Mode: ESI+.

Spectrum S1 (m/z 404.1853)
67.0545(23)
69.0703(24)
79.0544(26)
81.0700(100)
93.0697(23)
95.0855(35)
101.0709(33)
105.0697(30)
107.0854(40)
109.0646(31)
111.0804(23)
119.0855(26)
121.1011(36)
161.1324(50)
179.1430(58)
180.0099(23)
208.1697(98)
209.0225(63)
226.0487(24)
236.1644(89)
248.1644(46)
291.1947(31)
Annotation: Small ions: 161.1324 C12H17+, 121.1011 C9H13+, 119.0855 C9H11+, 107.0854 C8H11+, 105.0697 C8H9+, 101.0709 C4H9N2O+, 95.0855 C7H11+, 93.0697 C7H9+, 81.0700 C6H9+, 79.0544 C6H7+, 69.0703 C5H9+, 67.0545 C5H7+. Formula candidates: C22H27FNO5+ 0.13. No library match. tR 172 s.

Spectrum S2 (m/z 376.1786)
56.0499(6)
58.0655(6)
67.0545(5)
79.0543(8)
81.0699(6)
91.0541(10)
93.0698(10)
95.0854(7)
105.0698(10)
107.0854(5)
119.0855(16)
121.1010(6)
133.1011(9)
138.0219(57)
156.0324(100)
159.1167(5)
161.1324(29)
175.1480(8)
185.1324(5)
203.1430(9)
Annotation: Formula candidates: C17H30NO6S+ 0.86. Top candidate: [M+H]+ of C17H29NO6S. If C17H30NO6S+: fragment formulas: 203.1430 C14H19O+, 185.1324 C14H17+, 175.1480 C13H19+, 161.1324 C12H17+, 159.1167 C12H15+, 156.0324 C3H10NO4S+, 138.0219 C3H8NO3S+, 133.1011 C10H13+, 121.1010 C9H13+, 119.0855 C9H11+, 107.0854 C8H11+, 105.0698 C8H9+, 95.0854 C7H11+, 93.0698 C7H9+, 91.0541 C7H7+, 81.0699 C6H9+, 79.0543 C6H7+, 67.0545 C5H7+, 58.0655 C3H8N+, 56.0499 C3H6N+. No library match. tR 173 s.

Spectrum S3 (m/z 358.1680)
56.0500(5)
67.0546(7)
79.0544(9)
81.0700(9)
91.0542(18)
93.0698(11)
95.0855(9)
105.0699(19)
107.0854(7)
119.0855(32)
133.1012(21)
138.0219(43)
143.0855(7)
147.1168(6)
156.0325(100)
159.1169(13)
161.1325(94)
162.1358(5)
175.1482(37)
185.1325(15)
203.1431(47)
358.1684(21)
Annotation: Formula candidates: C17H28NO5S+ 0.87. If C17H28NO5S+: assigned ions: 203.1431 C14H19O+, 185.1325 C14H17+, 175.1482 C13H19+, 161.1325 C12H17+, 159.1169 C12H15+, 156.0325 C3H10NO4S+, 147.1168 C11H15+, 143.0855 C11H11+, 138.0219 C3H8NO3S+, 133.1012 C10H13+, 119.0855 C9H11+, 107.0854 C8H11+, 105.0699 C8H9+, 95.0855 C7H11+, 93.0698 C7H9+, 91.0542 C7H7+, 81.0700 C6H9+, 79.0544 C6H7+, 67.0546 C5H7+, 56.0500 C3H6N+. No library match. tR 173 s.

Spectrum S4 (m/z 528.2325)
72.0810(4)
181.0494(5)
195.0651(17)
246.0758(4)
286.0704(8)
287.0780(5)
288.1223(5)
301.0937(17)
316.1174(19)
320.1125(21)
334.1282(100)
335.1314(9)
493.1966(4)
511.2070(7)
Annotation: Formula candidates: C27H34N3O8+ 0.60. If C27H34N3O8+: assigned ions: 511.2070 C27H31N2O8+, 493.1966 C27H29N2O7+, 334.1282 C17H20NO6+, 320.1125 C16H18NO6+, 316.1174 C17H18NO5+, 288.1223 C16H18NO4+, 286.0704 C15H12NO5+, 246.0758 C13H12NO4+, 195.0651 C10H11O4+, 181.0494 C9H9O4+, 72.0810 C4H10N+. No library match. tR 174 s.

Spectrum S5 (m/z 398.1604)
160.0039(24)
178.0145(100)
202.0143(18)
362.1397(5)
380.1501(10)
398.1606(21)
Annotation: Formula candidates: C17H29NNaO6S+ 0.19. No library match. tR 175 s.

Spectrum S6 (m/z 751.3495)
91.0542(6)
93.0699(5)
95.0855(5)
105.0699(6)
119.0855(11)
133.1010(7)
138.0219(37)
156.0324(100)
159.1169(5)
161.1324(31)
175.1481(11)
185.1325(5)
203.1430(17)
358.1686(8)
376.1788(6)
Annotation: Small ions: 161.1324 C12H17+, 133.1010 C10H13+, 119.0855 C9H11+, 105.0699 C8H9+, 93.0699 C7H9+, 91.0542 C7H7+. No formula scored well. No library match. tR 175 s.

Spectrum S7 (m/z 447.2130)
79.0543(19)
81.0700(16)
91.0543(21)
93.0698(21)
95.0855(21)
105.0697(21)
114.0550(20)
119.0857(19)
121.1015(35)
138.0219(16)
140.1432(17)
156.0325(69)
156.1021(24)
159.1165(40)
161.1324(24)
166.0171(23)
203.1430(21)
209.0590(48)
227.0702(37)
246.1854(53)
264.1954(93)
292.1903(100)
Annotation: Small ions: 161.1324 C12H17+, 159.1165 C12H15+, 156.1021 C8H14NO2+, 140.1432 C9H18N+, 121.1015 C9H13+, 119.0857 C9H11+, 114.0550 C5H8NO2+, 105.0697 C8H9+, 95.0855 C7H11+, 93.0698 C7H9+, 91.0543 C7H7+, 81.0700 C6H9+, 79.0543 C6H7+. Formula candidates: C23H31N2O7+ 0.45. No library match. tR 177 s.

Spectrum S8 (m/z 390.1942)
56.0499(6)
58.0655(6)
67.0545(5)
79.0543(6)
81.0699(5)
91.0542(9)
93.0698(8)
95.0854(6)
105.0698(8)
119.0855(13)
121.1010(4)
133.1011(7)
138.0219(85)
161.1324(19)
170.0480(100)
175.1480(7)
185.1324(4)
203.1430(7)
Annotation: Formula candidates: C18H32NO6S+ 0.86. Top candidate: [M+H]+ of C18H31NO6S. If C18H32NO6S+: fragment formulas: 203.1430 C14H19O+, 185.1324 C14H17+, 175.1480 C13H19+, 170.0480 C4H12NO4S+, 161.1324 C12H17+, 138.0219 C3H8NO3S+, 133.1011 C10H13+, 121.1010 C9H13+, 119.0855 C9H11+, 105.0698 C8H9+, 95.0854 C7H11+, 93.0698 C7H9+, 91.0542 C7H7+, 81.0699 C6H9+, 79.0543 C6H7+, 67.0545 C5H7+, 58.0655 C3H8N+, 56.0499 C3H6N+. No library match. tR 184 s.

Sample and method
Source given for the study: environmental samples
MS platform: Q Exactive
Study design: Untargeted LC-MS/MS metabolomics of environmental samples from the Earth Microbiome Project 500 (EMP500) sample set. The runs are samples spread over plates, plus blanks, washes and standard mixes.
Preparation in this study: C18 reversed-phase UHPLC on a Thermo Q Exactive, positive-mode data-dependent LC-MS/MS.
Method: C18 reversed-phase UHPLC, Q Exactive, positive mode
Dataset: EMP 500 Metabolomics
